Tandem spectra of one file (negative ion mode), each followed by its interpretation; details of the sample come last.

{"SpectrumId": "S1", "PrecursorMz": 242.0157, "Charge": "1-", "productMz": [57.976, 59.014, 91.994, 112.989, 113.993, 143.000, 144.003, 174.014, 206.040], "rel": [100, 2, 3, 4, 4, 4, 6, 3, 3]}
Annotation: Tentative formulas, best first: C9H9ClN3OS- (score 0.35, explains 47%). It comes off at 2.1 min. Energy setting: 53.

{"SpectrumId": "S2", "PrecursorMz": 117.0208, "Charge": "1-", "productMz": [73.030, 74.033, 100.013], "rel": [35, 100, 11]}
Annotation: Likely inorganic or metal-containing ion. This scan alone may not settle the call. It comes off at 1.9 min. Energy setting: 53.

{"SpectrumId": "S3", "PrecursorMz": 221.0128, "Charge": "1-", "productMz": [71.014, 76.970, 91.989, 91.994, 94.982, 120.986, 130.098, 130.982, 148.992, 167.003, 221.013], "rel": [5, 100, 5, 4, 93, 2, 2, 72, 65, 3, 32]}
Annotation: Likely inorganic or metal-containing ion. It comes off at 1.9 min. Energy setting: 53.

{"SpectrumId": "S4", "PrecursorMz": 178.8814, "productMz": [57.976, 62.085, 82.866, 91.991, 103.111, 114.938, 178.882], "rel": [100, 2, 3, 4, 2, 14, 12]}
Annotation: Likely inorganic or metal-containing ion. It comes off at 2.0 min. Energy setting: 53.

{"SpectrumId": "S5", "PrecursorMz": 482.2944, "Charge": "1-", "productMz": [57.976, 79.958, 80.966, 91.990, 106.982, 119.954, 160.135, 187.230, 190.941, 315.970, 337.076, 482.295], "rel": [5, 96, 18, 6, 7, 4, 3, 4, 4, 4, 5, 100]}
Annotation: [M-H]- of C26H45NO5S; probably Taurolithocholic acid, CC(CCC(=O)NCCS(=O)(=O)O)C1CCC2C3CCC4CC(O)CCC4(C)C3CCC12C or a near isomer. It comes off at 2.0 min. Energy setting: 53.
Assigned peaks: 57.976: CNS-; 80.966: HO3S-; 482.295: C26H44NO5S- precursor
Possible structures for C26H45NO5S [M-H]- (probability): CC(CCC(=O)O)C1CCC2C3CCC4CC(NCCS(=O)(=O)O)CCC4(C)C3CCC12C: 0.16; CC(CCC(=O)NCCS(=O)(=O)O)C1CCC2C3C(O)CC4CCCCC4(C)C3CCC12C: 0.12; Taurolithocholic acid, CC(CCC(=O)NCCS(=O)(=O)O)C1CCC2C3CCC4CC(O)CCC4(C)C3CCC12C: 0.05; not listed: 0.67

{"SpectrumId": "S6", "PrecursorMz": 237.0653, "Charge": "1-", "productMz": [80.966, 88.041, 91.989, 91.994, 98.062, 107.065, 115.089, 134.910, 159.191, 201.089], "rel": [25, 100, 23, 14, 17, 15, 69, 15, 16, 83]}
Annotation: [M+Cl]- of C8H14N2O4; probably 2-[[(2S)-2-acetamidopropanoyl]amino]propanoic acid, CC(=O)NC(C)C(=O)NC(C)C(=O)O or a near isomer. It comes off at 1.9 min. Energy setting: 53.
Assigned peaks: 88.041: C3H6NO2-; 98.062: C5H8NO-; 201.089: C8H13N2O4- loss of HCl
Possible structures for C8H14N2O4 [M+Cl]- (probability): 2-[[(2S)-2-acetamidopropanoyl]amino]propanoic acid, CC(=O)NC(C)C(=O)NC(C)C(=O)O: 0.71; not listed: 0.29

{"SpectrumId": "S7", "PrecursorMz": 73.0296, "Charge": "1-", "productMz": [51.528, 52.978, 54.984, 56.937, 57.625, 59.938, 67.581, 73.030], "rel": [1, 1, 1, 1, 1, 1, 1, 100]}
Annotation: Ion formula C3H5O2-; adduct and structure open. This scan alone may not settle the call. It comes off at 1.9 min. Energy setting: 53.

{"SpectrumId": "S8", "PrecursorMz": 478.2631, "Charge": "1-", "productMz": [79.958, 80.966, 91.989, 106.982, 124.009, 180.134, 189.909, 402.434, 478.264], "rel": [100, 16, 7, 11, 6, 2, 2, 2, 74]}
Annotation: Tentative formulas, best first: C26H40NO5S- (score 0.54, explains 52%). The first would be C26H41NO5S as [M-H]-. It comes off at 1.9 min. Energy setting: 53.

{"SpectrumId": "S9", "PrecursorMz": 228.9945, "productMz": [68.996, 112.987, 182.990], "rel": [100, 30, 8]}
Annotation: Best ion formula, uncertain: C4H3F6O4-. It comes off at 2.0 min. Energy setting: 53.
Assigned peaks: 68.996: CF3-; 182.990: C3HF6O2- loss of CH2O2

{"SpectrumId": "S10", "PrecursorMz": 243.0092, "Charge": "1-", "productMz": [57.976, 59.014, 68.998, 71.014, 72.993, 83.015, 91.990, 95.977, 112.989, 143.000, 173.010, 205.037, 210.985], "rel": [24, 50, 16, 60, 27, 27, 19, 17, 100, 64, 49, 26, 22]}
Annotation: Low-mass fragments fit 72.993 C2HO3-, 71.014 C3H3O2-, 59.014 C2H3O2-. It comes off at 2.0 min. Energy setting: 53.

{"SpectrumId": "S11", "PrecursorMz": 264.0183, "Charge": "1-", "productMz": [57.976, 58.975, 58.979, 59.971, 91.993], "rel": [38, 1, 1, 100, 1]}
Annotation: Likely inorganic or metal-containing ion. This scan alone may not settle the call. It comes off at 2.1 min. Energy setting: 53.

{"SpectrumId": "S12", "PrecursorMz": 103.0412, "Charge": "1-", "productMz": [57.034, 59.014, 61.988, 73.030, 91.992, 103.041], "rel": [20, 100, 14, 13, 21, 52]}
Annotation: Losses from the precursor: CH2O to 73.030. Low-mass fragments fit 59.014 C2H3O2-, 57.034 C3H5O-. It comes off at 1.9 min. Energy setting: 53.

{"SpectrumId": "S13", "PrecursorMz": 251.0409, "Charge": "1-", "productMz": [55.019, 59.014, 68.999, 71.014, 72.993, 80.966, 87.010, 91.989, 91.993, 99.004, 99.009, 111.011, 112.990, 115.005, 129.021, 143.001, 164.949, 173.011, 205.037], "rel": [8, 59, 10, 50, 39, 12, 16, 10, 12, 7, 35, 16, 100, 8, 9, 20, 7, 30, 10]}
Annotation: Best ion formula, uncertain: C8H11O9-. It comes off at 2.1 min. Energy setting: 53.
Assigned peaks: 55.019: C3H3O-; 59.014: C2H3O2-; 68.999: C3HO2-; 71.014: C3H3O2-; 72.993: C2HO3-; 87.010: C3H3O3-; 99.009: C4H3O3-

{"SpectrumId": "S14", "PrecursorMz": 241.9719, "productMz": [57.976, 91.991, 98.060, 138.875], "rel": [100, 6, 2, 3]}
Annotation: Likely inorganic or metal-containing ion. It comes off at 2.0 min. Energy setting: 53.

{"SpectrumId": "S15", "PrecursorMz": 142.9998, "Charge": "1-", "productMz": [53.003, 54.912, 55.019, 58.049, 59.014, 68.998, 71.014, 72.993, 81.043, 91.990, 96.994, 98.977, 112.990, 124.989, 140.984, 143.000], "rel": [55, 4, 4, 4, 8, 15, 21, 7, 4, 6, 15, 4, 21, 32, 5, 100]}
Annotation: Losses from the precursor: H2O to 124.989, CH2O to 112.990, CH2O2 to 96.994. Low-mass fragments fit 72.993 C2HO3-, 71.014 C3H3O2-, 55.019 C3H3O-. It comes off at 2.1 min. Energy setting: 53.

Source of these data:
Sample origin: Mus musculus
MS platform: Thermo Q Exactive Orbitrap
Run details: material: duodenum intestinal content; treatment: intracerebroventricular leptin; time: 4 h after injection; dose: 3 µg per mouse; treatment group: Leptin; sample source: Intestinal content
Title: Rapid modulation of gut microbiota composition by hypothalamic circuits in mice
